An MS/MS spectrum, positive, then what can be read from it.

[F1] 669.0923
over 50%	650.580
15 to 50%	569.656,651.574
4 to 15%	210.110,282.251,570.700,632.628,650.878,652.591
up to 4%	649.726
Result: Reads as inorganic or metal-containing ion. Observed at 1099 s.

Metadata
Organism: Fungi
Acquired on: amaZon X
Preparation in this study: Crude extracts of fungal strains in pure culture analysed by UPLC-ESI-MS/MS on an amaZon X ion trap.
Material: crude extract of pure fungal culture
Method: UPLC-ESI-MS/MS, amaZon X
Setting: root endosphere isolate
Study: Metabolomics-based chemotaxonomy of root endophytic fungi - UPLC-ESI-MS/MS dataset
